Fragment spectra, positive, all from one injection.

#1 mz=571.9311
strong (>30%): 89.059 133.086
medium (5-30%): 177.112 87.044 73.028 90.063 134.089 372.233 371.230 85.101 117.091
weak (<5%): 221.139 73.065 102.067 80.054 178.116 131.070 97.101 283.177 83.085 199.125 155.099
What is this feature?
Small ions: 117.091 C6H13O2+, 89.059 C4H9O2+, 87.044 C4H7O2+, 85.101 C6H13+, 73.028 C3H5O2+. Observed at 761 s.

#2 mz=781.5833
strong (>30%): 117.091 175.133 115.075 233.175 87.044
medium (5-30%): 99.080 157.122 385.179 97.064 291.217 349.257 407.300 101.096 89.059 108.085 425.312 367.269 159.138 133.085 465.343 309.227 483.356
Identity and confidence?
Small ions: 159.138 C9H19O2+, 89.059 C4H9O2+, 87.044 C4H7O2+. Observed at 759 s.

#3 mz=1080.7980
strong (>30%): 133.086 1080.801 [C54H114NO19+ (precursor)] 117.091 [C6H13O2+] 177.113 [C8H17O4+]
medium (5-30%): 341.344 221.140 [C13H19NO2+•] 131.070 [C6H11O3+] 1063.783 175.133 [C9H19O3+] 385.372 175.098 383.188 265.165 [C12H25O6+] 309.193 115.076 [C6H11O2+] 283.176 [C12H27O7+]
weak (<5%): 912.471 880.495 341.126 316.773 111.117 113.060
What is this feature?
Ion C54H114NO19+, likely [M+NH4]+ of C54H110O19; structure open. Likely class: Organooxygen compounds. Observed at 764 s.
Possible structures for C54H110O19 [M+NH4]+ (probability): CCCCCCCCCCCCCCCCCCOCCOCCOCCOCCOCCOCCOCCOCCOCCOCCOCCOCCOCCOCCOCCOCCOCCOCCO (44%) | CCCCCCCCCCCCCCCCC(C)OCCOCCOCCOCCOCCOCCOCCOCCOCCOCCOCCOCCOCCOCCOCCOCCOCCOCCO (in silico) (3%) | other (53%)

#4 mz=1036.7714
strong (>30%): 133.086 1036.770 [C52H110NO18+ (precursor)] 177.112 [C8H17O4+]
medium (5-30%): 117.091 [C6H13O2+] 341.341 [C22H45O2+] 1019.746 [C52H107O18+] 131.070 [C6H11O3+] 221.138 [C10H21O5+] 385.368 [C24H49O3+] 175.096 [C8H15O4+] 111.116 [C8H15+] 265.166 309.191 [C14H29O7+]
weak (<5%): 297.315 [C20H41O+] 353.217 [C16H33O8+] 161.117 113.060 397.247 219.123 267.180 283.176 441.270
Annotation?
[M+NH4]+ of C52H106O18; a weak lead is CCCCCCCCCCCCCCCCCCOCCOCCOCCOCCOCCOCCOCCOCCOCCOCCOCCOCCOCCOCCOCCOCCOCCO or something close to it. Observed at 764 s.
Possible structures for C52H106O18 [M+NH4]+ (probability): CCCCCCCCCCCCCCCCCCOCCOCCOCCOCCOCCOCCOCCOCCOCCOCCOCCOCCOCCOCCOCCOCCOCCO (33%) | other (67%)

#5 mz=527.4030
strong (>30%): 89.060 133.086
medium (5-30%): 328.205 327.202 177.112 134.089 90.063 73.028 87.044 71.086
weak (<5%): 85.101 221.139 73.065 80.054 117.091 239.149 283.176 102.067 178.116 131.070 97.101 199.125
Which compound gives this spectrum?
Small ions: 89.060 C4H9O2+, 87.044 C4H7O2+, 73.028 C3H5O2+, 71.086 C5H11+. Observed at 764 s.

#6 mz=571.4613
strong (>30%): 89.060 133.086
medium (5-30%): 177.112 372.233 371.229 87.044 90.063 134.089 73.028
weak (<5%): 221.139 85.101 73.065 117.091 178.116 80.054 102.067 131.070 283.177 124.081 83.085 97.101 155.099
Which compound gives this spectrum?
Ion C29H64NO9+, likely [M+NH4]+ of C29H60O9; structure open. What was isolated is the M+1 isotope of that ion. Observed at 762 s.

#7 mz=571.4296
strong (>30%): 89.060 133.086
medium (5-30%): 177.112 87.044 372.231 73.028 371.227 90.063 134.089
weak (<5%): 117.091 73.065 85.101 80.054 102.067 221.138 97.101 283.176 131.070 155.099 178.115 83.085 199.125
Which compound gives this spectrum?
Small ions: 89.060 C4H9O2+, 87.044 C4H7O2+, 73.028 C3H5O2+. Observed at 761 s.

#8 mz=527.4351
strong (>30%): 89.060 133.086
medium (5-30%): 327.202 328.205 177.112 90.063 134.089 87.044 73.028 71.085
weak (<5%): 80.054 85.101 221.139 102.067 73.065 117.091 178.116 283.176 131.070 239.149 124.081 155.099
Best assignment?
Tentative composition C27H60NO8+. What was isolated is the M+1 isotope of that ion. Observed at 763 s.

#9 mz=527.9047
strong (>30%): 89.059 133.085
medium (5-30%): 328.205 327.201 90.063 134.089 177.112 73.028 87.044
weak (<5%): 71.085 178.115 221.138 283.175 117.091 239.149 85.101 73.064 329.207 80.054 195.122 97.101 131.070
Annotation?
Small ions: 89.059 C4H9O2+, 87.044 C4H7O2+, 73.028 C3H5O2+. Observed at 765 s.

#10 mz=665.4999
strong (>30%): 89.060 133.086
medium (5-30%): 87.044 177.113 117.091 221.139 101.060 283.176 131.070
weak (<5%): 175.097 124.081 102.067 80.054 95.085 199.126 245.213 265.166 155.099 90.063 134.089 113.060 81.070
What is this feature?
Tentative formulas, best first: C39H69O8+ (79% of fragment height). If right, neutral C39H68O8, [M+H]+. Under C39H69O8+: assigned ions: 283.176 C12H27O7+, 175.097 C8H15O4+, 131.070 C6H11O3+, 117.091 C6H13O2+, 101.060 C5H9O2+, 95.085 C7H11+, 87.044 C4H7O2+. Observed at 768 s.

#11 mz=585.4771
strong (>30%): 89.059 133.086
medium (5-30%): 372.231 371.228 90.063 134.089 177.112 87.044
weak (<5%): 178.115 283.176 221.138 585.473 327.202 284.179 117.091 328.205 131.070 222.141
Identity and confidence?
Ion C30H66NO9+, likely [M+NH4]+ of C30H62O9; structure open. What was isolated is the M+1 isotope of that ion. Observed at 762 s.

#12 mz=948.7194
strong (>30%): 133.086 948.723 [C48H102NO16+ (precursor)] 177.112 [C8H17O4+]
medium (5-30%): 117.091 [C6H13O2+] 341.342 [C22H45O2+] 931.697 [C48H99O16+] 385.370 [C27H47N+•] 97.101 [C7H13+] 221.138 [C10H21O5+] 131.070 [C6H11O3+] 175.097 [C8H15O4+] 265.166 111.117 [C8H15+] 161.117 [C8H17O3+]
weak (<5%): 327.201 [C14H31O8+] 297.316 283.178 568.808 386.244 113.060 441.270 864.097
Identity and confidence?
[M+NH4]+ of C48H98O16; a weak lead is CCCCCCCCCCCCCCCCCCOCCOCCOCCOCCOCCOCCOCCOCCOCCOCCOCCOCCOCCOCCOCCO or something close to it. Observed at 768 s.
Possible structures for C48H98O16 [M+NH4]+ (probability): CCCCCCCCCCCCCCCCCCOCCOCCOCCOCCOCCOCCOCCOCCOCCOCCOCCOCCOCCOCCOCCO (59%) | other (41%)

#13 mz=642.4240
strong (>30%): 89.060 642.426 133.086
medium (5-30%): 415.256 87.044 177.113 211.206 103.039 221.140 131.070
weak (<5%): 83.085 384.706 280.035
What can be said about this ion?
Small ions: 131.070 C6H11O3+, 103.039 C4H7O3+, 89.060 C4H9O2+, 87.044 C4H7O2+. Observed at 759 s.

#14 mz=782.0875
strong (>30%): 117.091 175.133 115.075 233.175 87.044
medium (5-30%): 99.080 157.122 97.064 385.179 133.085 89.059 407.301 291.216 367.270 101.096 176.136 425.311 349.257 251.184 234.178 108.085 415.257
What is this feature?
Small ions: 89.059 C4H9O2+, 87.044 C4H7O2+. Observed at 760 s.

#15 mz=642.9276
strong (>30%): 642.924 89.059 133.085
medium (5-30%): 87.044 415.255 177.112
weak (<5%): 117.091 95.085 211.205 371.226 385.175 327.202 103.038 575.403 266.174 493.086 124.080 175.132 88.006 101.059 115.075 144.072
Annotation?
Small ions: 103.038 C4H7O3+, 95.085 C7H11+, 89.059 C4H9O2+, 87.044 C4H7O2+. Observed at 758 s.

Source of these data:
Organism: Escherichia coli
Acquired on: Orbitrap ID-X
Method: Orbitrap ID-X LC-MS/MS
Extract: XAD resin
Dataset: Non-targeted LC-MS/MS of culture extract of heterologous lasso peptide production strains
